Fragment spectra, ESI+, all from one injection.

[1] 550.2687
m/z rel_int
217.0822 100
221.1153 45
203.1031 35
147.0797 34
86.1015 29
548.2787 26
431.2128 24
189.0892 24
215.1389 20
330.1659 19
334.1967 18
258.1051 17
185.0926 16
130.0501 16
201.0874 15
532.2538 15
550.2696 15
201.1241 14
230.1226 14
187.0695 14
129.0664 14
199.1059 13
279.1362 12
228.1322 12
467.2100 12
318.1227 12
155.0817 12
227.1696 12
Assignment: Small ions: 155.0817 C7H11N2O2+, 130.0501 C5H8NO3+. No formula scored well. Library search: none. Eluted at 2.6 min.

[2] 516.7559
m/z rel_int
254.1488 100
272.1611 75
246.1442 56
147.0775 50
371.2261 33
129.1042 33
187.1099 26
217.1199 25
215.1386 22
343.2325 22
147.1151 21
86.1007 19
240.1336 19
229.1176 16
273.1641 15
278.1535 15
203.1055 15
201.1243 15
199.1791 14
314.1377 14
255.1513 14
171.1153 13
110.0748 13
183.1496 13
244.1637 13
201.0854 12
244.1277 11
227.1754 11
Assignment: No formula scored well. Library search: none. Eluted at 2.7 min.

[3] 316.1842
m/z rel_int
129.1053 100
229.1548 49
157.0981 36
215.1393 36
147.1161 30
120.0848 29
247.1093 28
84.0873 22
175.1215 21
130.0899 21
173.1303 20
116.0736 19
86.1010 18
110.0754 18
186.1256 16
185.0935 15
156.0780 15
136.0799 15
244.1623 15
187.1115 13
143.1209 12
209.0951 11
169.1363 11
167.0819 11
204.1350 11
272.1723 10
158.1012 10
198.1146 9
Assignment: Best ion formula, uncertain: C14H26N3O5+. This scan alone may not settle the call. Much of the strong signal is not assigned to this ion. Eluted at 2.6 min.

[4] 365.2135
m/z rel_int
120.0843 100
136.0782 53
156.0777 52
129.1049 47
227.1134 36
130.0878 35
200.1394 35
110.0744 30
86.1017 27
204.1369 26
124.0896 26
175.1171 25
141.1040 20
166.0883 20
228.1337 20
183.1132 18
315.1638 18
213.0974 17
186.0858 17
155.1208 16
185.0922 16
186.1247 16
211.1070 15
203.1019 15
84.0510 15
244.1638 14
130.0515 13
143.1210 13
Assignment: No formula scored well. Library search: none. Eluted at 2.8 min.

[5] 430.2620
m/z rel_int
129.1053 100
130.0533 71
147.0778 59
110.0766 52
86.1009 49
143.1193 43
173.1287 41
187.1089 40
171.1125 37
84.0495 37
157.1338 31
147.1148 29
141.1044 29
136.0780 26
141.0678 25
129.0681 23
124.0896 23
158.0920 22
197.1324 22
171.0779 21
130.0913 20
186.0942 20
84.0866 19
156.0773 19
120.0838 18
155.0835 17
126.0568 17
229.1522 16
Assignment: Best ion formula, uncertain: C19H36N5O6+. This scan alone may not settle the call. Eluted at 2.6 min.

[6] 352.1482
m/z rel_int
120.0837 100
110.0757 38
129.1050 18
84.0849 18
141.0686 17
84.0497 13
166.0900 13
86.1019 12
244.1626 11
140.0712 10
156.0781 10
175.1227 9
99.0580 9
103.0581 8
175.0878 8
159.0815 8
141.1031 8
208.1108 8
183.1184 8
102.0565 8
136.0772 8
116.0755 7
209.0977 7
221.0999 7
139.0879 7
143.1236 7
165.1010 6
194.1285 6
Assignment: Best ion formula, uncertain: C16H22N3O6+. Much of the strong signal is not assigned to this ion. Eluted at 2.7 min.

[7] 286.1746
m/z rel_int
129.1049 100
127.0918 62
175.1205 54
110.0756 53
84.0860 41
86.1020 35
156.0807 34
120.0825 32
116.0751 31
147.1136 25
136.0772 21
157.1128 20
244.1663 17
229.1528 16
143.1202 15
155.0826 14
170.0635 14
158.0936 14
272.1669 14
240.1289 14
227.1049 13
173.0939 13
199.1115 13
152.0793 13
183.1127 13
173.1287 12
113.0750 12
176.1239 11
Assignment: Mass differences fit C2H2O to 244.1663. Small ions: 173.1287 C8H17N2O2+. No formula scored well. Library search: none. Eluted at 2.6 min.

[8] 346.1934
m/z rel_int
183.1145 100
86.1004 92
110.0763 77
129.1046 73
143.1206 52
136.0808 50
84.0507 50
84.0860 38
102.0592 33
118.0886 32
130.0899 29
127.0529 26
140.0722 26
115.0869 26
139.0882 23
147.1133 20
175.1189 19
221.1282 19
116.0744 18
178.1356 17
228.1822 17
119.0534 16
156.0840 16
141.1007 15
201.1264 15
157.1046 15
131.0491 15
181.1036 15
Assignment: Best ion formula, uncertain: C15H28N3O6+. This scan alone may not settle the call. Much of the strong signal is not assigned to this ion. Eluted at 2.7 min.

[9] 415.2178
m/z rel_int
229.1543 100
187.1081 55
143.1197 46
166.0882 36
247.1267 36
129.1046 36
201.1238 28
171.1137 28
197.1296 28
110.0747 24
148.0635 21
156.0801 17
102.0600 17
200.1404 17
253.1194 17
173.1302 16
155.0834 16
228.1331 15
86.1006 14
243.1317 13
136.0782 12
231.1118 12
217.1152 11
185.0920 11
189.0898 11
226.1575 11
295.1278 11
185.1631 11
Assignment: Small ions: 156.0801 C11H10N+. No formula scored well. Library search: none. Eluted at 2.8 min.

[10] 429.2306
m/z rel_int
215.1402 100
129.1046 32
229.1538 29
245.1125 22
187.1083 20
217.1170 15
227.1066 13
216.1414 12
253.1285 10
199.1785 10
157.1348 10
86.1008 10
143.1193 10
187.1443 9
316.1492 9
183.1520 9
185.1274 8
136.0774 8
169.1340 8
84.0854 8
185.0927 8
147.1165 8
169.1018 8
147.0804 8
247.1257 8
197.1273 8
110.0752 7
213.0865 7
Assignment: Best ion formula, uncertain: C19H33N4O7+. This scan alone may not settle the call. Eluted at 2.7 min.
Assigned peaks: 147.0804 C10H11O+; 147.1165 C11H15+; 169.1018 C13H13+; 169.1340 C9H17N2O+; 185.0927 C8H13N2O3+; 187.1083 C8H15N2O3+; 187.1443 C9H19N2O2+; 213.0865 C9H13N2O4+; 215.1402 C10H19N2O3+; 227.1066 C15H15O2+; 229.1538 C11H21N2O3+; 245.1125 C10H17N2O5+; 316.1492 C13H22N3O6+

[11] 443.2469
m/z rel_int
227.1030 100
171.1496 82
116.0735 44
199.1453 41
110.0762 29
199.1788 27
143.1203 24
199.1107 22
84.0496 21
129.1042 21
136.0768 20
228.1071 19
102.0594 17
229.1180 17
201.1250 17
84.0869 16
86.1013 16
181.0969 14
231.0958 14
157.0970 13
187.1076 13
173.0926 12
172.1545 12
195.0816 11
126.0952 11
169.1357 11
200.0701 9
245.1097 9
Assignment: Ion formula C20H35N4O7+; adduct and structure open. This scan alone may not settle the call. Eluted at 2.7 min.

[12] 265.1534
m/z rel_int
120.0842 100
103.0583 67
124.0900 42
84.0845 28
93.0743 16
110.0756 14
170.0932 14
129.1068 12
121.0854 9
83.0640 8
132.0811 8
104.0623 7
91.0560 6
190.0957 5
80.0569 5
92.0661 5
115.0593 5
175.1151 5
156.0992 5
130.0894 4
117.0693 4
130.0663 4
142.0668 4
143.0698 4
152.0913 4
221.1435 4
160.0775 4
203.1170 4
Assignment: C14H21N2O3+; most likely C14H20N2O3 as [M+H]+. No structure assigned. Much of the strong signal is not assigned to this ion. Eluted at 2.7 min.

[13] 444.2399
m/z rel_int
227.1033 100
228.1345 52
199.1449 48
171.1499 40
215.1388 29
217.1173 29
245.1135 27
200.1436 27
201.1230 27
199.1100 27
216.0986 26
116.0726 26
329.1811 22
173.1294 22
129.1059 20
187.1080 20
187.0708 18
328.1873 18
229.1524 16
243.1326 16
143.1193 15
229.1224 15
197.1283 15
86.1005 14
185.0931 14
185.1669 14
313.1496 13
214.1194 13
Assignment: Small ions: 171.1499 C9H19N2O+. No formula scored well. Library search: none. Eluted at 2.7 min.

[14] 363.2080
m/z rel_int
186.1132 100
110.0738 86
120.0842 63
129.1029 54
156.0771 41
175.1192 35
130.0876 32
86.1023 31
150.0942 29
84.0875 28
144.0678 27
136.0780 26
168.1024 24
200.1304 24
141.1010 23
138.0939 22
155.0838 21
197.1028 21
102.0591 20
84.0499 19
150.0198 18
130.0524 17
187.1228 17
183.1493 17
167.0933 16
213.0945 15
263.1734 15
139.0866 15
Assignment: Small ions: 139.0866 C7H11N2O+, 129.1029 C6H13N2O+. No formula scored well. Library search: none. Eluted at 2.7 min.

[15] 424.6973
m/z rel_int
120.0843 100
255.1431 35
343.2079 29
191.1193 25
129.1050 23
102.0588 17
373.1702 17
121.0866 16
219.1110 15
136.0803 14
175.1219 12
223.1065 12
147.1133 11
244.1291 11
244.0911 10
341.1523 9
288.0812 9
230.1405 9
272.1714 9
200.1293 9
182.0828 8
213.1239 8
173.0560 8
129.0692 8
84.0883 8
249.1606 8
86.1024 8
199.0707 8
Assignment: Small ions: 129.0692 C10H9+. No formula scored well. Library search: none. Eluted at 2.7 min.

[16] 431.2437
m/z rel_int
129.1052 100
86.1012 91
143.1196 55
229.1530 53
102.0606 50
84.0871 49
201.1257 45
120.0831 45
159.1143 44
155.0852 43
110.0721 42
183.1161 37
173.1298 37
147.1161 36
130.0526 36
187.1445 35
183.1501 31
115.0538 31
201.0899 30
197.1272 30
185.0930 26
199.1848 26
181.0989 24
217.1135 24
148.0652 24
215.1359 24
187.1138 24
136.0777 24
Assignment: Small ions: 155.0852 C12H11+, 147.1161 C11H15+, 115.0538 C9H7+. No formula scored well. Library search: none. Eluted at 2.8 min.

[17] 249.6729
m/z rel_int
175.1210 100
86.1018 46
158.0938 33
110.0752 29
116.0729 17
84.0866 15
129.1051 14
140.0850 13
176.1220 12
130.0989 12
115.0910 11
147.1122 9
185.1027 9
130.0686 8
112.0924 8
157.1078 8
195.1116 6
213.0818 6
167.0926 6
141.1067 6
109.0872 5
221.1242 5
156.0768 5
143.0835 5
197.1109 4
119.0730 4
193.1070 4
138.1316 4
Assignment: No formula scored well. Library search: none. Eluted at 2.6 min.

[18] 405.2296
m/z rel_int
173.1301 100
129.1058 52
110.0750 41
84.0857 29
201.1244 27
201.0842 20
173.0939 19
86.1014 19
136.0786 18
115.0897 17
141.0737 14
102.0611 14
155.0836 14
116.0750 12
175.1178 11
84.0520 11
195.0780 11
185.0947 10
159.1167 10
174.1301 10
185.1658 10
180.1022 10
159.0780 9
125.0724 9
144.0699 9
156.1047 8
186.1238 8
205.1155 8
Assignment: Small ions: 159.1167 C12H15+. No formula scored well. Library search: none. Eluted at 2.7 min.

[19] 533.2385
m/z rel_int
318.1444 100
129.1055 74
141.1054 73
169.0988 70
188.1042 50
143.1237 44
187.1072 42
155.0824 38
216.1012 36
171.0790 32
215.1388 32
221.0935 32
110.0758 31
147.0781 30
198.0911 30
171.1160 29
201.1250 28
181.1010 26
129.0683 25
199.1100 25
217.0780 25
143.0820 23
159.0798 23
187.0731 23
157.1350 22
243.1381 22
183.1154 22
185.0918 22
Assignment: Small ions: 171.1160 C13H15+. No formula scored well. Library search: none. Eluted at 2.7 min.

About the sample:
Source: Mus musculus
Instrument: maXis 4G
Treatment: taurocholic acid gavage
Extract: methanol-water (7:3)
Material: duodenum
Title: Bile acids gavage experiment
